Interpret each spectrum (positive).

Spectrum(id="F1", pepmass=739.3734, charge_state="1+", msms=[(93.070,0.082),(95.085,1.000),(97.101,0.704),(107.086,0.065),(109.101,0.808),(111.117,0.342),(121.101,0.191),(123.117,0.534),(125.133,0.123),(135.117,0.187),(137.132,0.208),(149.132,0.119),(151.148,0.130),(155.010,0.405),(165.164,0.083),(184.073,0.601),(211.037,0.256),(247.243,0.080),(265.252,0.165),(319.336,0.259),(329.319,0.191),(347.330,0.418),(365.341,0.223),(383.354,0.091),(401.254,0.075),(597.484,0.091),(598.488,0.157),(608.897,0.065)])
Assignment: Small ions: 137.132 C10H17+, 135.117 C10H15+, 123.117 C9H15+, 121.101 C9H13+, 111.117 C8H15+, 109.101 C8H13+, 97.101 C7H13+, 95.085 C7H11+. No formula scored well. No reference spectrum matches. Retention 2870 s.

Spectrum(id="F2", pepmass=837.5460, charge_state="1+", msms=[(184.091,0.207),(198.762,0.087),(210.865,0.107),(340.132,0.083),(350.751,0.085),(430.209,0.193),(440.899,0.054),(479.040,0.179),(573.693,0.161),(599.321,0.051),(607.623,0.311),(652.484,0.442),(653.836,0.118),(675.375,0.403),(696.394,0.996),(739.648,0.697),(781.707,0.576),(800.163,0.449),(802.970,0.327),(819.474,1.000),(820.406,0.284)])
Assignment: Best ion formula, uncertain: C46H79NO10P+. The selected precursor is its M+1 isotope peak. Retention 2878 s.

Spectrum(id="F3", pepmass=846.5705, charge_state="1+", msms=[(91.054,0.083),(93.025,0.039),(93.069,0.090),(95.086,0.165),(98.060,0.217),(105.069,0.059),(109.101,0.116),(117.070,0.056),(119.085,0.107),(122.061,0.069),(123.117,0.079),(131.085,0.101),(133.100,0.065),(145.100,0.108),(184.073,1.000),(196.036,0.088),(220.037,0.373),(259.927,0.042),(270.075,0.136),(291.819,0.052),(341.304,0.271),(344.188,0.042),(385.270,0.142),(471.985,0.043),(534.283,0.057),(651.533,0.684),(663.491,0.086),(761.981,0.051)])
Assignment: Small ions: 131.085 C10H11+, 123.117 C9H15+, 119.085 C9H11+, 109.101 C8H13+, 98.060 C5H8NO+, 95.086 C7H11+, 93.069 C7H9+, 91.054 C7H7+. No formula scored well. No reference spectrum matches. Retention 2920 s.

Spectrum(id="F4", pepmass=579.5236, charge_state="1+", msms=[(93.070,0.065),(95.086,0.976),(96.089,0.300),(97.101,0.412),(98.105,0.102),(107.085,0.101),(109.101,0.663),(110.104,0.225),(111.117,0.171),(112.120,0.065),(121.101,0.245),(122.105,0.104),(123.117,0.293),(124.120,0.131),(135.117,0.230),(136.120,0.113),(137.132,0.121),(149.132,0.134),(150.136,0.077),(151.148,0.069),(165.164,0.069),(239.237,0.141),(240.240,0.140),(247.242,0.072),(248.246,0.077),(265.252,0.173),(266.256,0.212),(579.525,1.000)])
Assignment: Best ion formula, uncertain: C37H69O4+. The selected precursor is its M+2 isotope peak. Estimated probability 0.52. Retention 2909 s.

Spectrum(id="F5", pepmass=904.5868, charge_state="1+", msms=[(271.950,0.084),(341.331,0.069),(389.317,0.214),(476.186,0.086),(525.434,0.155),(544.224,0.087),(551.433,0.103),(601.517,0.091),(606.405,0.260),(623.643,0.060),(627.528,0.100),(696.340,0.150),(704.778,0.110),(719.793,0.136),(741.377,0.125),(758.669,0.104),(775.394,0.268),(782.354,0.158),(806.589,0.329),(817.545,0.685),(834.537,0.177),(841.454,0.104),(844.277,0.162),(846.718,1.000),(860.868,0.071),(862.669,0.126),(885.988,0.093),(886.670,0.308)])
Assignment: Best ion formula, uncertain: C47H87NO13P+. Retention 2881 s.

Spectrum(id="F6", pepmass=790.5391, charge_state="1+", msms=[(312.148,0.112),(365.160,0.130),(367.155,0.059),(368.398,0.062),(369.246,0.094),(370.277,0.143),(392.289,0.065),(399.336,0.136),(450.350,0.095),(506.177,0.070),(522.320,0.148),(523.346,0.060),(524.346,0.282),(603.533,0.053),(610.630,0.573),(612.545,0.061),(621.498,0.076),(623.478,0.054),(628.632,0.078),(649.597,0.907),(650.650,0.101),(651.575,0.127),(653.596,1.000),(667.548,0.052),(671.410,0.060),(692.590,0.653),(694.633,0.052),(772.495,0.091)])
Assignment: Best ion formula, uncertain: C45H77NO8P+. This scan alone may not settle the call. Some main peaks are unassigned, so the spectrum may be mixed. Retention 2932 s.

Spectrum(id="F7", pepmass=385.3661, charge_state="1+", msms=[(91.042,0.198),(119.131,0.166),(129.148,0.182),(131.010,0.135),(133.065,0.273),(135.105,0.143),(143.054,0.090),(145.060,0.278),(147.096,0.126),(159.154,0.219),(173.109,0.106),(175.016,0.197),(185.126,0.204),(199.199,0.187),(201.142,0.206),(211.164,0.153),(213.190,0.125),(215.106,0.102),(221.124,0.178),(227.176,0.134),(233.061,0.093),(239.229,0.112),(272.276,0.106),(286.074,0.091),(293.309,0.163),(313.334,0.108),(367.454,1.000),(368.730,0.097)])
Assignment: Best ion formula, uncertain: C24H49O3+. This scan alone may not settle the call. Some main peaks are unassigned, so the spectrum may be mixed. Retention 2890 s.

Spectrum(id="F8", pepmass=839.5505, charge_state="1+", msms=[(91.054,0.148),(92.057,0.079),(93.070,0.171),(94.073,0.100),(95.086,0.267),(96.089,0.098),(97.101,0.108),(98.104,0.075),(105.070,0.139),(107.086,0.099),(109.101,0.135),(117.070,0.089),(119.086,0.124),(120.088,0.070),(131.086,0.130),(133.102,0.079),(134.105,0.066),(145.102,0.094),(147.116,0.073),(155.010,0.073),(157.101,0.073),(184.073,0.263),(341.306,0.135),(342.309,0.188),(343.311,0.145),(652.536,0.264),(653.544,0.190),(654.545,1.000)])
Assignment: Small ions: 131.086 C10H11+, 119.086 C9H11+, 109.101 C8H13+, 105.070 C8H9+, 97.101 C7H13+, 95.086 C7H11+, 93.070 C7H9+, 91.054 C7H7+. No formula scored well. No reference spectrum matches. Retention 2895 s.

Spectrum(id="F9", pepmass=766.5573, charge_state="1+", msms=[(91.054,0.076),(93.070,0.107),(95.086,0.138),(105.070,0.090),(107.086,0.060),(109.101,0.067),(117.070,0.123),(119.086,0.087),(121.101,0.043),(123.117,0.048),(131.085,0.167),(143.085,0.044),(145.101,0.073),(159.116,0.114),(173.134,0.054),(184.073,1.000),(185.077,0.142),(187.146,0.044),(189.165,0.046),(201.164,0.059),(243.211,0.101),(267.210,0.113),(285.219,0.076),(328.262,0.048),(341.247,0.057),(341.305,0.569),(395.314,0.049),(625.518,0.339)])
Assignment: Best ion formula, uncertain: C40H81NO10P+. This scan alone may not settle the call. Estimated probability 0.68. Retention 2902 s.

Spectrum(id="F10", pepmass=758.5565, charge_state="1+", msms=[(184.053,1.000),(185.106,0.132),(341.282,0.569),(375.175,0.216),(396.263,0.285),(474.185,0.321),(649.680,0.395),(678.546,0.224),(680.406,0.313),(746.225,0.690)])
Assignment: Best ion formula, uncertain: C42H79NO8P+. The selected precursor is its M+2 isotope peak. Retention 2910 s.

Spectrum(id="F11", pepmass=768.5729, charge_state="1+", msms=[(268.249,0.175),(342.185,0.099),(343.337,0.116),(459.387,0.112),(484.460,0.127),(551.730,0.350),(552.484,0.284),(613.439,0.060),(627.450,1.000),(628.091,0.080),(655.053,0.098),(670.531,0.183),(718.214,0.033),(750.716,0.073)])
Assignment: Best ion formula, uncertain: C40H83NO10P+. This scan alone may not settle the call. Estimated probability 0.70. Retention 2896 s.

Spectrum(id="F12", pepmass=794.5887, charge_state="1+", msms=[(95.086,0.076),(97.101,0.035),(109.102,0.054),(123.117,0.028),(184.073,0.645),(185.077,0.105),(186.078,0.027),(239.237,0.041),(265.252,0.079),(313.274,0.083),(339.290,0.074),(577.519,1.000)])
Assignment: Small ions: 109.102 C8H13+, 95.086 C7H11+. No formula scored well. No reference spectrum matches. Retention 2906 s.

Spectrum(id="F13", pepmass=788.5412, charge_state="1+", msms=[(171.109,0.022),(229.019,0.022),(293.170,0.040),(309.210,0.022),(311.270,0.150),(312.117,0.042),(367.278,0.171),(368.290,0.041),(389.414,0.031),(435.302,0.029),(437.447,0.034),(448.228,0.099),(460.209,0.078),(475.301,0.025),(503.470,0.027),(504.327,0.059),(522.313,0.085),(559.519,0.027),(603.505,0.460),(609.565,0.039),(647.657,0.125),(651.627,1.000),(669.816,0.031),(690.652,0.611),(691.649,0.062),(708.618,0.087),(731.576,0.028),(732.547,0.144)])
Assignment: Composition C42H79NO10P+; not identified further. This scan alone may not settle the call. Some main peaks are unassigned, so the spectrum may be mixed. Retention 2930 s.

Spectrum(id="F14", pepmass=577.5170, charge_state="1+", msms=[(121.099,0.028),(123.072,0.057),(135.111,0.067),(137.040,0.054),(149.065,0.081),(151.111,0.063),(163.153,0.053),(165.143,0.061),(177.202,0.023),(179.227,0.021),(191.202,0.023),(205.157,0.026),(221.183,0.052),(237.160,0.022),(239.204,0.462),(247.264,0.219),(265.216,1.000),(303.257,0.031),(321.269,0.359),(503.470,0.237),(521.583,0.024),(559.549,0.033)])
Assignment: Best ion formula, uncertain: C37H69O4+. Retention 2875 s.

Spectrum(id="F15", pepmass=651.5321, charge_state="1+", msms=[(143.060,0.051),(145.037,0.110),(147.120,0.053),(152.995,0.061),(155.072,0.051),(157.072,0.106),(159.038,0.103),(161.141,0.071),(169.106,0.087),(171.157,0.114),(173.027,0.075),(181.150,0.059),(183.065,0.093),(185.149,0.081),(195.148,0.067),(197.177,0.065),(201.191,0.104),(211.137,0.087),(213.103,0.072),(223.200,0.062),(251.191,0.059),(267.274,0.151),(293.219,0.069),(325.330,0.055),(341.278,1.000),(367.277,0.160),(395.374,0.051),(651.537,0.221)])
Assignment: Composition C43H71O4+; not identified further. This scan alone may not settle the call. Some main peaks are unassigned, so the spectrum may be mixed. Retention 2883 s.

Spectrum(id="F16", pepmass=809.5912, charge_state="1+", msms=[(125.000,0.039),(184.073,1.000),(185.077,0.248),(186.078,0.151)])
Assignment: Best ion formula, uncertain: C42H84N2O10P+. The selected precursor is its M+2 isotope peak. Estimated probability 0.59. Retention 2924 s.

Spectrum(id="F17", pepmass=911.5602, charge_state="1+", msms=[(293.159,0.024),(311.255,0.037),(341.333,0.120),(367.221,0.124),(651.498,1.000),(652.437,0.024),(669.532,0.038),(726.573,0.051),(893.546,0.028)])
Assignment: Likely formula C49H83O13P ([M+H]+, ion C49H84O13P+). Class: Glycerophospholipids. This scan alone may not settle the call. Estimated probability 0.87. Retention 2885 s.

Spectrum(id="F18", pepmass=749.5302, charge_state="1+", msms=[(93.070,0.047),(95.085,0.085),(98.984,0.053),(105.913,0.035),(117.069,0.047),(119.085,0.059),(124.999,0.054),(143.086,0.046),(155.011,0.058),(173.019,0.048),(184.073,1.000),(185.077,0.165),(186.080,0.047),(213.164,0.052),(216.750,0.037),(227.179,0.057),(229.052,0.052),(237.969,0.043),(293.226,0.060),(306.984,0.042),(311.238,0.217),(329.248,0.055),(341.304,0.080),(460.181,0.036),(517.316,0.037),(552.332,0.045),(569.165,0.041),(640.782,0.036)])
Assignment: Small ions: 119.085 C9H11+, 95.085 C7H11+. No formula scored well. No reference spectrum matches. Retention 2911 s.

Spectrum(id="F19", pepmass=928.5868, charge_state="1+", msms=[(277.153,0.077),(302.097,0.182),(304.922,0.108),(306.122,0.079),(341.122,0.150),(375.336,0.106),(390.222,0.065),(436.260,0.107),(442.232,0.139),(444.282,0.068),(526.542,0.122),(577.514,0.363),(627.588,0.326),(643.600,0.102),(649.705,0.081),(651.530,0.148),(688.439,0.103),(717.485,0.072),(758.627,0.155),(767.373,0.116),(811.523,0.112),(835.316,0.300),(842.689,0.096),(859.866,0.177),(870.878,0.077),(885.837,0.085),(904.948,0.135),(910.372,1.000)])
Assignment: Best ion formula, uncertain: C49H87NO13P+. Retention 2884 s.

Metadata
Sample origin: Mus musculus
Instrument: LTQ Orbitrap Velos
Sample: treatment: West Nile virus E218A mutant; time: 2 days; method: LC-MS/MS lipidomics, positive mode, C18 150 mm; extract: MPLEx chloroform/methanol, lipid phase; material: brain cortex; strain: C57BL/6J
Study: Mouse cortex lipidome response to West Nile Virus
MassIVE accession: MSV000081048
